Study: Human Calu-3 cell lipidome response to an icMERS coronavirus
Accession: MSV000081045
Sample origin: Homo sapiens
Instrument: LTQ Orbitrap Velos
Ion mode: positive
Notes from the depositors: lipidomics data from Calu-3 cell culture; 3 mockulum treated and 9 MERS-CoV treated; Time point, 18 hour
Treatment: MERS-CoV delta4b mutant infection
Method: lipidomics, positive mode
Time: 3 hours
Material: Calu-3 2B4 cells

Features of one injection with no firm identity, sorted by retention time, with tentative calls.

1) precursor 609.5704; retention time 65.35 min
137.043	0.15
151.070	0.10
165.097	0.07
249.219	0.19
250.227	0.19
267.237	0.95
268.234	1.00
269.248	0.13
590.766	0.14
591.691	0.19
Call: Best ion formula, uncertain: C39H75O4+. What was isolated is the M+2 isotope of that ion.

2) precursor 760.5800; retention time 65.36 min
183.976	1.00
313.283	0.03
364.317	0.05
369.412	0.05
392.314	0.17
420.382	0.09 <C27H50NO2+>
448.428	0.19
619.677	0.08
741.835	0.03
742.769	0.10
Call: Tentatively the lipid PC 34:1 (C42H82NO8P, [M+H]+). (p = 0.51)

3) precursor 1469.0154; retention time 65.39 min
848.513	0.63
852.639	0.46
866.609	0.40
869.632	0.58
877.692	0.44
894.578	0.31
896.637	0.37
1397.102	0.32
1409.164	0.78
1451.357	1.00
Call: Best ion formula, uncertain: C81H148NO17P2+.

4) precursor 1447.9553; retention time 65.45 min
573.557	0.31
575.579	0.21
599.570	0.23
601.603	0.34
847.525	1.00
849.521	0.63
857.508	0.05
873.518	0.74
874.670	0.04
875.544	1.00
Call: Best ion formula, uncertain: C79H142NaO17P2+. This ion alone may not settle the call. Much of the strong signal is not assigned to this ion.

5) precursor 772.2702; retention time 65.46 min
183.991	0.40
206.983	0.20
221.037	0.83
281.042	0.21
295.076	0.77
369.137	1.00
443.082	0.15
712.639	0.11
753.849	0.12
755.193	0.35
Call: Likely siloxane background ion. A better scan would help confirm this. (p = 0.93)

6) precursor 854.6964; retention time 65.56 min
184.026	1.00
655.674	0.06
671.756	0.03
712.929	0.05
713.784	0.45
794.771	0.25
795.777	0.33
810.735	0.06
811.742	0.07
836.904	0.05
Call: Best ion formula, uncertain: C50H97NO7P+. A better scan would help confirm this.

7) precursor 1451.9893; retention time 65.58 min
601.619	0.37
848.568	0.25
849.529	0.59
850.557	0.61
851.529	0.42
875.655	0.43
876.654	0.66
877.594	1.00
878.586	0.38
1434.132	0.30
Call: Best ion formula, uncertain: C81H145O17P2+. This ion alone may not settle the call. Much of the strong signal is not assigned to this ion.

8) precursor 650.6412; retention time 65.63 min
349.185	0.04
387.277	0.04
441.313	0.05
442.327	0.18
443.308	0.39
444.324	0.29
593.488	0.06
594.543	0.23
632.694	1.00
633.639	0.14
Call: Best ion formula, uncertain: C42H84NO3+. A better scan would help confirm this.

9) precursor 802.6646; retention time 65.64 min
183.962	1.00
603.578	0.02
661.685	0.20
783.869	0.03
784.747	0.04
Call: Best ion formula, uncertain: C46H93NO7P+. A better scan would help confirm this.

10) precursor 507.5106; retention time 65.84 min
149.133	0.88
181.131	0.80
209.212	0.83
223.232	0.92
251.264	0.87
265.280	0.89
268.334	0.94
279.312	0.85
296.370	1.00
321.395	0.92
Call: Best ion formula, uncertain: C34H67O2+. A better scan would help confirm this.

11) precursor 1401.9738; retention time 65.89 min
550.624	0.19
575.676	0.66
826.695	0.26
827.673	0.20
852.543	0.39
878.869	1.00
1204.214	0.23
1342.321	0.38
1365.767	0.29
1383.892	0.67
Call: Best ion formula, uncertain: C77H143O17P2+. This ion alone may not settle the call. Much of the strong signal is not assigned to this ion.

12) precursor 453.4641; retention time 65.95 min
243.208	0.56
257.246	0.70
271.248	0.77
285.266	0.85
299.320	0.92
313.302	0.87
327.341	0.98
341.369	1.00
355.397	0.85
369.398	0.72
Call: Best ion formula, uncertain: C30H61O2+. Much of the strong signal is not assigned to this ion.

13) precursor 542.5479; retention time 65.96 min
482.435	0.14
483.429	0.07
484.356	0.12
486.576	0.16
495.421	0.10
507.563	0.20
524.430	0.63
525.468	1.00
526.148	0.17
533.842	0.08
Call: Best ion formula, uncertain: C34H72NO3+. A better scan would help confirm this. Much of the strong signal is not assigned to this ion.

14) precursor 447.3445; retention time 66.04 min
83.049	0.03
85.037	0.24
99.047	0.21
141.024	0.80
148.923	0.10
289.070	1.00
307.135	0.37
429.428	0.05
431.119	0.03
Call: Best ion formula, uncertain: C28H47O4+. A better scan would help confirm this. Much of the strong signal is not assigned to this ion.

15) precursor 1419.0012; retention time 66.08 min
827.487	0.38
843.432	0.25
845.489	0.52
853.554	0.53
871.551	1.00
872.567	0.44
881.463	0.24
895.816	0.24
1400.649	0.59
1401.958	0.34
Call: Best ion formula, uncertain: C77H146NO17P2+. A better scan would help confirm this. Much of the strong signal is not assigned to this ion.

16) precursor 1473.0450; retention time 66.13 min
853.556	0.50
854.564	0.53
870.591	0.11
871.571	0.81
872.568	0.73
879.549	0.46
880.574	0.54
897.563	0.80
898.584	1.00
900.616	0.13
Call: Best ion formula, uncertain: C81H152NO17P2+. A better scan would help confirm this. Much of the strong signal is not assigned to this ion.

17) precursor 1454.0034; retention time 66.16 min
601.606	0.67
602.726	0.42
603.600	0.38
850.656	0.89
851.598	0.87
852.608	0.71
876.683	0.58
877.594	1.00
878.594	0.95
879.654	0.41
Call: Best ion formula, uncertain: C81H147O17P2+. This ion alone may not settle the call. Much of the strong signal is not assigned to this ion.

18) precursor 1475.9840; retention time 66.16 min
95.085	0.05 <C7H11+>
176.992	0.04 <C3H7NaO5P+>
256.958	0.12 <C3H8NaO8P2+>
263.237	0.05 <C18H31O+>
265.253	0.05 <C18H33O+>
274.969	1.00 <C3H10NaO9P2+>
599.504	0.05
601.518	0.86
603.532	0.05
875.480	0.05
Call: Best ion formula, uncertain: C81H146NaO17P2+. Likely class: Glycerophospholipids. (p = 0.71)

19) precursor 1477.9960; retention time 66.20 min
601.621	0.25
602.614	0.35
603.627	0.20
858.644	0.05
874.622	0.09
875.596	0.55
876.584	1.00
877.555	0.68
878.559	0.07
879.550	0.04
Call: Best ion formula, uncertain: C81H148NaO17P2+. A better scan would help confirm this. Much of the strong signal is not assigned to this ion.

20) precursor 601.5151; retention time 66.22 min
93.070	0.26 <C7H9+>
95.085	0.92 <C7H11+>
97.101	0.30 <C7H13+>
109.101	0.63 <C8H13+>
121.101	0.46 <C9H13+>
123.117	0.37 <C9H15+>
135.117	0.44 <C10H15+>
149.133	0.26 <C11H17+>
265.253	0.29 <C18H33O+>
601.520	1.00 <C39H69O4+ (precursor)>
Call: C39H69O4+; most likely C39H70O5 as [M+H-H2O]+. No structure assigned. (p = 0.84)

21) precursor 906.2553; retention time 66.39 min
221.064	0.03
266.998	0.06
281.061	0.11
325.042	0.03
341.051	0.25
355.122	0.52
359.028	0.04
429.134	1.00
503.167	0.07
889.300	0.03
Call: Likely siloxane background ion. A better scan would help confirm this. (p = 0.93)

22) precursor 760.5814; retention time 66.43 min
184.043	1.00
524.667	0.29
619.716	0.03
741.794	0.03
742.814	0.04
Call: Composition C42H83NO8P+; not identified further. A better scan would help confirm this. (p = 0.93)

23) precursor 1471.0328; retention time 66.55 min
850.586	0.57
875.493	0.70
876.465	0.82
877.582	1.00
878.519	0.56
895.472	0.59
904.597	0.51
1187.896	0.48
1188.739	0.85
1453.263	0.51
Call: Best ion formula, uncertain: C81H150NO17P2+. Much of the strong signal is not assigned to this ion.

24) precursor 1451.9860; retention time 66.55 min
95.085	0.04 <C7H11+>
256.958	0.12 <C3H8NaO8P2+>
265.252	0.07 <C18H33O+>
274.969	1.00 <C3H10NaO9P2+>
575.503	0.42
576.506	0.07
577.515	0.06
601.519	0.07
602.522	0.06
603.533	0.39
Call: C79H146NaO17P2+; most likely C79H146O17P2 as [M+Na]+. No structure assigned. (p = 0.78)

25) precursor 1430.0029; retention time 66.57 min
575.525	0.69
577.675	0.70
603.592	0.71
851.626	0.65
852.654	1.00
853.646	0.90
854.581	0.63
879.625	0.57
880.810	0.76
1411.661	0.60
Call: Best ion formula, uncertain: C79H147O17P2+. This ion alone may not settle the call. Much of the strong signal is not assigned to this ion.

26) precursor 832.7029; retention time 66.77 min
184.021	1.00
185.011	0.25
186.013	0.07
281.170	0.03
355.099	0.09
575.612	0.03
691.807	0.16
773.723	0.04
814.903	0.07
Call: Best ion formula, uncertain: C48H97NO7P+. What was isolated is the M+2 isotope of that ion.

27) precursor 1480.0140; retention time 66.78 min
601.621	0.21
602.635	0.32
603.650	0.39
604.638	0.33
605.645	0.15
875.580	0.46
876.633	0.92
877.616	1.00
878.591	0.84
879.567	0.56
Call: Best ion formula, uncertain: C81H148NaO17P2+. What was isolated is the M+2 isotope of that ion.

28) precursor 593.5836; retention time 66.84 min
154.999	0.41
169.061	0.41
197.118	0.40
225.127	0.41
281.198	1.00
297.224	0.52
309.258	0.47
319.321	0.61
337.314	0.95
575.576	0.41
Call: Best ion formula, uncertain: C39H77O3+. A better scan would help confirm this. Much of the strong signal is not assigned to this ion.

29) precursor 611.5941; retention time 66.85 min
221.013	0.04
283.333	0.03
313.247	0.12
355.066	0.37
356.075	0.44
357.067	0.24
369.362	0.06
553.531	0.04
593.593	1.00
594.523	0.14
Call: Best ion formula, uncertain: C39H79O4+. Much of the strong signal is not assigned to this ion.

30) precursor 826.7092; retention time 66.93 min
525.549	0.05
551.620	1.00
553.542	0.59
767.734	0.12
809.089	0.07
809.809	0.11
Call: Composition C49H96NO8+; not identified further. A better scan would help confirm this.

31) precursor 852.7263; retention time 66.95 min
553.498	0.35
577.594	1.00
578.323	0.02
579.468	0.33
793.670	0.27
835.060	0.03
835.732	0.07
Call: Composition C51H98NO8+; not identified further. A better scan would help confirm this.

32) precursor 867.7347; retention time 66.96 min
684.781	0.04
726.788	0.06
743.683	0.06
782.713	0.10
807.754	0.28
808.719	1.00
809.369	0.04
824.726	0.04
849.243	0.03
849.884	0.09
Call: Composition C51H99N2O8+; not identified further. This ion alone may not settle the call.

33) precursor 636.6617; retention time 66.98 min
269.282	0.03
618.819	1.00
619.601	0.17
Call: Best ion formula, uncertain: C42H86NO2+. Much of the strong signal is not assigned to this ion.

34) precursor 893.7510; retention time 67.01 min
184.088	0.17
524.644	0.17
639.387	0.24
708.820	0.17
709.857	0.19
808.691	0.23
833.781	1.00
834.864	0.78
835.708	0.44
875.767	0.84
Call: Best ion formula, uncertain: C53H101N2O8+. This ion alone may not settle the call.
